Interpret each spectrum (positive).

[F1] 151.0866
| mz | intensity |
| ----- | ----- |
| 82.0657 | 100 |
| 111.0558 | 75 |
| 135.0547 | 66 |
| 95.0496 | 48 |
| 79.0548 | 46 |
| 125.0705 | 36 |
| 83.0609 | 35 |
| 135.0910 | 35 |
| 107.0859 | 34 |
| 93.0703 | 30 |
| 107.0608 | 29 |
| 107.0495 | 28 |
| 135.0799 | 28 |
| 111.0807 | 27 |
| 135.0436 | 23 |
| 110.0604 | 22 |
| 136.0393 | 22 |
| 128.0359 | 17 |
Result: Best ion formula, uncertain: C8H11N2O+. Observed at 430 s.
Peak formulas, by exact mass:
- 79.0548 = C6H7+ (C2H4N2O lost)
- 82.0657 = C5H8N+ (C3H3NO lost)
- 83.0609 = C4H7N2+ (C4H4O lost)
- 93.0703 = C7H9+ (CH2N2O lost)
- 95.0496 = C6H7O+ (C2H4N2 lost)
- 107.0495 = C7H7O+ (CH4N2 lost)
- 107.0608 = C6H7N2+ (C2H4O lost)
- 110.0604 = C6H8NO+ (C2H3N lost)
- 111.0558 = C5H7N2O+ (C3H4 lost)
- 111.0807 = C7H11O+ (CN2 lost)
- 125.0705 = C6H9N2O+ (C2H2 lost)
- 135.0547 = C7H7N2O+ (CH4 lost)

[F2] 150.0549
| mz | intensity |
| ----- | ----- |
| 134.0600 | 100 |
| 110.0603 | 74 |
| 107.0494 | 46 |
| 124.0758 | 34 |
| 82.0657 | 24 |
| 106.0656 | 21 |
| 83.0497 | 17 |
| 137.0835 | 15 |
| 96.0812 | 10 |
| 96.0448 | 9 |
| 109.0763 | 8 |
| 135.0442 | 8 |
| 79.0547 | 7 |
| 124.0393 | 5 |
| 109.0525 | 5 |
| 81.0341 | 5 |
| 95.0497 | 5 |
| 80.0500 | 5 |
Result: The ion is C8H8NO2+. Observed at 425 s.
Peak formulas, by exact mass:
- 79.0547 = C6H7+ (C2HNO2 lost)
- 80.0500 = C5H6N+ (C3H2O2 lost)
- 81.0341 = C5H5O+ (C3H3NO lost)
- 83.0497 = C5H7O+ (C3HNO lost)
- 95.0497 = C6H7O+ (C2HNO lost)
- 96.0448 = C5H6NO+ (C3H2O lost)
- 106.0656 = C7H8N+ (CO2 lost)
- 107.0494 = C7H7O+ (HNCO lost)
- 124.0393 = C6H6NO2+ (C2H2 lost)

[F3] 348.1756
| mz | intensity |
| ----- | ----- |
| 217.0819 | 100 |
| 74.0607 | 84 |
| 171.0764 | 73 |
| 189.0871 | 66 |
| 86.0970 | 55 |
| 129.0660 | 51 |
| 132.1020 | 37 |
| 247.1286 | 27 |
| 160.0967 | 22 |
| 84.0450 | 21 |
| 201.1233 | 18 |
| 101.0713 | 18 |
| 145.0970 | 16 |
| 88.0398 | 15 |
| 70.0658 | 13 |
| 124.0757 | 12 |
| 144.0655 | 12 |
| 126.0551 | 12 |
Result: Tentatively Thr-Asp-Ile, CCC(C)C(NC(=O)C(CC(=O)O)NC(=O)C(N)C(C)O)C(=O)O or a related isomer (C14H25N3O7, [M+H]+). Class: Polypeptides. Observed at 429 s.
Possible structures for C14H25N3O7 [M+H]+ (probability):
- 0.29 Thr-Asp-Ile, CCC(C)C(NC(=O)C(CC(=O)O)NC(=O)C(N)C(C)O)C(=O)O
- 0.10 Thr-Asp-Leu, CC(C)CC(NC(=O)C(CC(=O)O)NC(=O)C(N)C(C)O)C(=O)O
- 0.61 not listed
Peak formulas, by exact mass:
- 70.0658 = C4H8N+
- 74.0607 = C3H8NO+
- 84.0450 = C4H6NO+
- 86.0970 = C5H12N+
- 88.0398 = C3H6NO2+
- 101.0713 = C4H9N2O+
- 124.0757 = C7H10NO+
- 126.0551 = C6H8NO2+
- 129.0660 = C5H9N2O2+
- 132.1020 = C6H14NO2+
- 144.0655 = C6H10NO3+
- 145.0970 = C6H13N2O2+
- 160.0967 = C7H14NO3+
- 171.0764 = C7H11N2O3+
- 189.0871 = C7H13N2O4+
- 201.1233 = C9H17N2O3+
- 217.0819 = C8H13N2O5+
- 247.1286 = C10H19N2O5+

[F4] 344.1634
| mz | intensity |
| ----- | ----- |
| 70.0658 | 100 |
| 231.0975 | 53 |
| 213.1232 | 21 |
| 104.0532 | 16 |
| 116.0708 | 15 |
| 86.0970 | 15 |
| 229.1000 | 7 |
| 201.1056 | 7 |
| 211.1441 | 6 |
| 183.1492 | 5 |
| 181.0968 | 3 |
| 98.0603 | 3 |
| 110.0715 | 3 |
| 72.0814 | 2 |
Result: Tentatively Met-Pro-Pro, CSCCC(N)C(=O)N1CCCC1C(=O)N1CCCC1C(=O)O or a related isomer (C15H25N3O4S, [M+H]+). Class: Polypeptides. Observed at 430 s.
Possible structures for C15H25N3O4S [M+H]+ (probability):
- 0.53 Met-Pro-Pro, CSCCC(N)C(=O)N1CCCC1C(=O)N1CCCC1C(=O)O
- 0.47 not listed
Peak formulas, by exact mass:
- 70.0658 = C4H8N+
- 86.0970 = C5H12N+
- 104.0532 = C4H10NS+
- 116.0708 = C5H10NO2+
- 183.1492 = C10H19N2O+
- 201.1056 = C9H17N2OS+
- 211.1441 = C11H19N2O2+
- 213.1232 = C10H17N2O3+
- 229.1000 = C10H17N2O2S+

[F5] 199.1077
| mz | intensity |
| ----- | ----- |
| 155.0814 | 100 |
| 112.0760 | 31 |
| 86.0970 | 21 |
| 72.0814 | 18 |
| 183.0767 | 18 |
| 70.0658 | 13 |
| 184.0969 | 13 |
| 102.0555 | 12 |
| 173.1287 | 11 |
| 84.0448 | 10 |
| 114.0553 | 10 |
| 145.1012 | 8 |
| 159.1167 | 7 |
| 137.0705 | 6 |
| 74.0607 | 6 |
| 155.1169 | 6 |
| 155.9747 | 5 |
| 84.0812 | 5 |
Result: Ion C9H15N2O3+, likely [M+H]+ of C9H14N2O3; structure open. Observed at 428 s.
Peak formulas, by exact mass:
- 70.0658 = C4H8N+
- 72.0814 = C4H10N+
- 74.0607 = C3H8NO+
- 84.0448 = C4H6NO+
- 84.0812 = C5H10N+
- 86.0970 = C5H12N+
- 102.0555 = C4H8NO2+ (C5H7NO lost)
- 112.0760 = C6H10NO+ (C3H5NO2 lost)
- 114.0553 = C5H8NO2+ (C4H7NO lost)
- 137.0705 = C7H9N2O+ (C2H6O2 lost)
- 155.0814 = C7H11N2O2+ (C2H4O lost)
- 183.0767 = C8H11N2O3+ (CH4 lost)

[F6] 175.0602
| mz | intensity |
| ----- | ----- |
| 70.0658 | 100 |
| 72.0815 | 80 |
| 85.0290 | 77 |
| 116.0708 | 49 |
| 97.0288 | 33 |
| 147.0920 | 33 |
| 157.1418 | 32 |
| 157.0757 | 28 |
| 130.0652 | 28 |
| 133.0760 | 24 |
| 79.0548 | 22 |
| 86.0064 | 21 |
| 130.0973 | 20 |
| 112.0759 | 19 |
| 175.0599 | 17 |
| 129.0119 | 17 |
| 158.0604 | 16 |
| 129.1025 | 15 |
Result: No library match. No formula scored well. By mass alone: 112.0759 C6H10NO+, 97.0288 C5H5O2+, 85.0290 C4H5O2+. Observed at 424 s.

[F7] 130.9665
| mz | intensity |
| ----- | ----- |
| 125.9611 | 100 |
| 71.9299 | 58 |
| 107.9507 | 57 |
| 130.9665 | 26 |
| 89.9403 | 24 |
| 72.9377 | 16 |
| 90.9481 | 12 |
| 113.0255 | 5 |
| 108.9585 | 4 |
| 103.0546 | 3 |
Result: Likely inorganic or metal-containing ion. Observed at 426 s.

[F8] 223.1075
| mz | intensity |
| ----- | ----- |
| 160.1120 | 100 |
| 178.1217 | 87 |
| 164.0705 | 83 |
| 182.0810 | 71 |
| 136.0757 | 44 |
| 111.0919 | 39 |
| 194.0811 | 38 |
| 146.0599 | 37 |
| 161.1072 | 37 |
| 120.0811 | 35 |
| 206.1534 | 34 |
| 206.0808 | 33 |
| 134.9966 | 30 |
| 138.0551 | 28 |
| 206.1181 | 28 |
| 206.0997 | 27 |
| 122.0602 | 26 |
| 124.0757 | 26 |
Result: Best ion formula, uncertain: C11H15N2O3+. Observed at 430 s.
Peak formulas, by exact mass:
- 111.0919 = C6H11N2+
- 120.0811 = C8H10N+
- 122.0602 = C7H8NO+
- 124.0757 = C7H10NO+ (C4H5NO2 lost)
- 136.0757 = C8H10NO+ (C3H5NO2 lost)
- 138.0551 = C7H8NO2+ (C4H7NO lost)
- 146.0599 = C9H8NO+ (C2H7NO2 lost)
- 161.1072 = C10H13N2+ (CH2O3 lost)
- 164.0705 = C9H10NO2+ (C2H5NO lost)
- 182.0810 = C9H12NO3+ (C2H3N lost)
- 194.0811 = C10H12NO3+ (CH3N lost)
- 206.0808 = C11H12NO3+ (NH3 lost)

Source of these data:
Mass spectrometer: Q Exactive
Run details: medium: modified maltose-yeast extract-malt extract agar; run type: medium control
Study: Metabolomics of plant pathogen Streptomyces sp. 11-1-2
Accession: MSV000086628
